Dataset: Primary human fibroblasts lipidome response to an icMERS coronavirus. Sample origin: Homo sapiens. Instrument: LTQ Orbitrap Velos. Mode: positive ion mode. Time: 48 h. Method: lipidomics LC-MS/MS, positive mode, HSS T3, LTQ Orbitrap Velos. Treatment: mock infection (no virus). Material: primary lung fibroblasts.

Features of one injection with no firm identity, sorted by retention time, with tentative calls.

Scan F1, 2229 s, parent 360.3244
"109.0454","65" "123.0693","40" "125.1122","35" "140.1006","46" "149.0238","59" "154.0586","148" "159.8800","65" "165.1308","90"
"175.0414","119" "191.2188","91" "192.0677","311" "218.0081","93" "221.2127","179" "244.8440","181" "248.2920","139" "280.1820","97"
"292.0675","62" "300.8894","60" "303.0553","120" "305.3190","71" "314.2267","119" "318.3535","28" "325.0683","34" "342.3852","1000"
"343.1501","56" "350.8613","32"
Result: Ion formula C22H43NNaO+; adduct and structure open. Another ion of the same compound would help confirm this.

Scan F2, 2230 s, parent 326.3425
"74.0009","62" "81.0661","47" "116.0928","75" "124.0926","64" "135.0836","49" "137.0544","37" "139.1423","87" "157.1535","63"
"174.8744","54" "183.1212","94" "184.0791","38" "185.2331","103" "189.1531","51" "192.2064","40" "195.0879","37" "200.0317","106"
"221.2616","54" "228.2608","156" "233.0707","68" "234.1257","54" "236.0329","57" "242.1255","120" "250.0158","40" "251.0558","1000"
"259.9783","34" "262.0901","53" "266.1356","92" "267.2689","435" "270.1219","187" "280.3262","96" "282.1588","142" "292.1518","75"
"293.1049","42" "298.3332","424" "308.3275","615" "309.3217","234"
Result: Tentative composition C21H44NO+. Some main peaks are unassigned, so the spectrum may be mixed.

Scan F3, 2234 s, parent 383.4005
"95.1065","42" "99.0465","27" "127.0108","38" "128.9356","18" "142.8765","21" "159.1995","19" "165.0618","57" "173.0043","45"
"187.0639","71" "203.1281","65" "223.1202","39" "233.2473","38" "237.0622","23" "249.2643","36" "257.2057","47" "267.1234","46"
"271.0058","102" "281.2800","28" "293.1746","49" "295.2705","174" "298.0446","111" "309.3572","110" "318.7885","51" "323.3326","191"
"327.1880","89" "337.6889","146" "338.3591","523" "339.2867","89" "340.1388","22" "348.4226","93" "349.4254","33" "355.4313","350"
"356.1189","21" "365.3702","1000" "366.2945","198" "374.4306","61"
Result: Ion formula C24H51N2O+; adduct and structure open. This scan alone may not settle the call. Some main peaks are unassigned, so the spectrum may be mixed.

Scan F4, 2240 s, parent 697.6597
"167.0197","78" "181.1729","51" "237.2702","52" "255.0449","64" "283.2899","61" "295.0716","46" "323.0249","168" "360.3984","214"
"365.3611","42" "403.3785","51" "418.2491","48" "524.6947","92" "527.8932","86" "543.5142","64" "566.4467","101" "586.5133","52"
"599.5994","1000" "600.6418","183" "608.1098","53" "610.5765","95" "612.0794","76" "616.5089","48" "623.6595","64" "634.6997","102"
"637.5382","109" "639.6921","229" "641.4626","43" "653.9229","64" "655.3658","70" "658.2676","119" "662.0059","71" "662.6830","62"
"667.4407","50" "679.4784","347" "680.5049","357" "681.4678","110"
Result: Ion formula C44H86N2NaO2+; adduct and structure open. Another ion of the same compound would help confirm this. Some main peaks are unassigned, so the spectrum may be mixed.

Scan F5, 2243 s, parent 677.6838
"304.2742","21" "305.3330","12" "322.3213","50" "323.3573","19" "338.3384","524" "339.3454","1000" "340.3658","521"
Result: Tentative composition C44H87N2O2+. The selected precursor is its M+2 isotope peak.

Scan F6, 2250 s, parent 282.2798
"95.0855","83" [C7H11+] "97.0649","32" [C6H9O+] "97.1011","154" [C7H13+] "100.0756","73" [C5H10NO+] "107.0856","36" [C8H11+] "109.1013","66" [C8H13+] "111.0807","45" [C7H11O+] "111.1169","98" [C8H15+]
"114.0914","132" [C6H12NO+] "121.1014","71" [C9H13+] "123.1171","50" [C9H15+] "125.0962","59" [C8H13O+] "125.1327","33" [C9H17+] "128.1072","97" [C7H14NO+] "135.1171","120" [C10H15+] "137.1325","30" [C10H17+]
"139.1123","56" [C9H15O+] "142.1230","68" [C8H16NO+] "149.1328","117" [C11H17+] "151.1482","29" [C11H19+] "153.1279","48" [C10H17O+] "156.1387","65" [C9H18NO+] "163.1484","86" "170.1544","53" [C10H20NO+]
"177.1644","60" "181.1584","29" [C12H21O+] "184.1694","47" [C11H22NO+ loss of C7H14] "191.1799","45" "198.1857","43" [C12H24NO+ loss of C6H12] "205.1953","26" [C15H25+ loss of C3H11NO] "209.1915","27" "212.2015","40" [C13H26NO+ loss of C5H10]
"226.2170","31" [C14H28NO+ loss of C4H8] "247.2426","356" [C18H31+ loss of H2O + NH3] "265.2530","314" [C18H33O+ loss of NH3] "282.2797","1000" [C18H36NO+ precursor]
Result: Tentatively the lipid FA 18:1 amide (C18H35NO, [M+H]+). Estimated probability 0.53.

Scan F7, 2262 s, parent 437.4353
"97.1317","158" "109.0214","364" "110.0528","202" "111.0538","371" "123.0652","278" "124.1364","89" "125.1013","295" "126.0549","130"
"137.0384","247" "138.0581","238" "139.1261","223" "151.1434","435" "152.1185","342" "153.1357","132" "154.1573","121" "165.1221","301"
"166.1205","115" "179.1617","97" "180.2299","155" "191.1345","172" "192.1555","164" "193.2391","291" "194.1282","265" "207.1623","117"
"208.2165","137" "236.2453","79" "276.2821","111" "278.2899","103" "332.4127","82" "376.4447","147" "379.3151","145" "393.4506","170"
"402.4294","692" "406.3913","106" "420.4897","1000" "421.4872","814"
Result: Tentative composition C29H57O2+. This scan alone may not settle the call. Some main peaks are unassigned, so the spectrum may be mixed.

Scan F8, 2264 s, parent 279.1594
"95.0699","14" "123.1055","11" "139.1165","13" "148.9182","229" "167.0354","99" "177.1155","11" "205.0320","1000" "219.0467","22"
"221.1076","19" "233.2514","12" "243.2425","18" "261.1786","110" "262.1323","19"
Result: Ion formula C16H23O4+; adduct and structure open. This scan alone may not settle the call. Some main peaks are unassigned, so the spectrum may be mixed.

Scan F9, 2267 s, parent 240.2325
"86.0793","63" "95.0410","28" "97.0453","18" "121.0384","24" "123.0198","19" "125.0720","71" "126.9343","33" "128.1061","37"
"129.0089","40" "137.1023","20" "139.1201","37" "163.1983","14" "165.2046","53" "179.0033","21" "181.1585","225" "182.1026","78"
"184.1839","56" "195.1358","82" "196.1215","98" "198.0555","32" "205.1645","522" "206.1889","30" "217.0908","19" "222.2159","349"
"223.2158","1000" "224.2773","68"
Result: Tentative composition C15H30NO+. Some main peaks are unassigned, so the spectrum may be mixed.

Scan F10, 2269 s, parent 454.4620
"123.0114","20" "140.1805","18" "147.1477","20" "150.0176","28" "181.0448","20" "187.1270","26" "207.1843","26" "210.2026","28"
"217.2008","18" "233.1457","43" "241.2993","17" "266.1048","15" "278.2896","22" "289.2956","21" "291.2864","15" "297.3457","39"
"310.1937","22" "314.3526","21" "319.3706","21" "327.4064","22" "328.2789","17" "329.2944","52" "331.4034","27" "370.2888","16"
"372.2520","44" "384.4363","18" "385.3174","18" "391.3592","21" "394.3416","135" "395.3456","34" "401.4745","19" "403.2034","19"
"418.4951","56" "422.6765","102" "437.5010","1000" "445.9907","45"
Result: Tentative composition C29H60NO2+. This scan alone may not settle the call. Some main peaks are unassigned, so the spectrum may be mixed.

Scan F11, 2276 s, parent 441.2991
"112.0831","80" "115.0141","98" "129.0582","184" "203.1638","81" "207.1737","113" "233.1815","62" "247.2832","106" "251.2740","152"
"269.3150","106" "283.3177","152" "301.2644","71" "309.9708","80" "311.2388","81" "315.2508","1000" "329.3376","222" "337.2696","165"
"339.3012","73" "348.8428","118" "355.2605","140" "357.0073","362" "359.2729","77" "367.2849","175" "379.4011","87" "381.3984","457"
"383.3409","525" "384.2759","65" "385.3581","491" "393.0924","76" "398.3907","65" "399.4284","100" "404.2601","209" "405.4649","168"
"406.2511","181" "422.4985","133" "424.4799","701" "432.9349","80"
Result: Tentative composition C26H42NaO4+. Another ion of the same compound would help confirm this.

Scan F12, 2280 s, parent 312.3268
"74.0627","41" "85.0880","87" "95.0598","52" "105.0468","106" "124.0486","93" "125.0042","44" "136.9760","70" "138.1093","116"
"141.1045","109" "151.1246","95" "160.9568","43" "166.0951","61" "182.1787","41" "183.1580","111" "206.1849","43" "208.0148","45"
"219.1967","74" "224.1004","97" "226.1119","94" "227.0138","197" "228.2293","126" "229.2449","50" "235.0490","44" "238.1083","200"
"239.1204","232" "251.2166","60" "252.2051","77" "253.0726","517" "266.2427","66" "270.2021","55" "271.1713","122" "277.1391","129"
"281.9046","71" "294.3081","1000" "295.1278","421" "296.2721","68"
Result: Tentative composition C20H42NO+. This scan alone may not settle the call. Some main peaks are unassigned, so the spectrum may be mixed.

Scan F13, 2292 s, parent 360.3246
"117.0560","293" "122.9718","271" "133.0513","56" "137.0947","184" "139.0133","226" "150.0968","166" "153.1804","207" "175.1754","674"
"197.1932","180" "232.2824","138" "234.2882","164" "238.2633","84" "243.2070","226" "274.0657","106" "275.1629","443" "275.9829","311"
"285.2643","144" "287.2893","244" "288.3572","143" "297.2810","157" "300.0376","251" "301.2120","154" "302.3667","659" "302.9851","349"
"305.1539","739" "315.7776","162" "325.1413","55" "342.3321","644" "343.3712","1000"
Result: Ion formula C22H43NNaO+; adduct and structure open. Another ion of the same compound would help confirm this. Some main peaks are unassigned, so the spectrum may be mixed.

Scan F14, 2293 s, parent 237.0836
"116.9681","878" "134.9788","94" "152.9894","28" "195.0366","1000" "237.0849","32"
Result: Reads as calcium adduct ion (CaC8H21O3S+). Estimated probability 0.93.

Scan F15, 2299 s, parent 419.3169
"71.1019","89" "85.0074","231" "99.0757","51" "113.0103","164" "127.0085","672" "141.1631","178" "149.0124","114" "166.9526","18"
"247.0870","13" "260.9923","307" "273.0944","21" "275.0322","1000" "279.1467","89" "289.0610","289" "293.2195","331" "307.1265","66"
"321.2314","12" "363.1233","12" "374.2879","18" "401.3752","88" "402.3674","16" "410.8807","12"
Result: Tentative composition C26H43O4+. This scan alone may not settle the call. Some main peaks are unassigned, so the spectrum may be mixed.

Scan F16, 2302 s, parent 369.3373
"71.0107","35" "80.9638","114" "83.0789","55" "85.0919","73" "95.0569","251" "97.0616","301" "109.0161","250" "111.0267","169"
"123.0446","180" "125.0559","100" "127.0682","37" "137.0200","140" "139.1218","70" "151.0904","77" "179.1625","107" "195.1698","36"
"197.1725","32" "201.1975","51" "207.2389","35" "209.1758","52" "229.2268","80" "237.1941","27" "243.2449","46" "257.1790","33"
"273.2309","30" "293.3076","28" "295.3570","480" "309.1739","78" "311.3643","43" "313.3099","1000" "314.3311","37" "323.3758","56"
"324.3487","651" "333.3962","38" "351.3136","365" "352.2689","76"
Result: Tentative composition C23H45O3+. Some main peaks are unassigned, so the spectrum may be mixed.
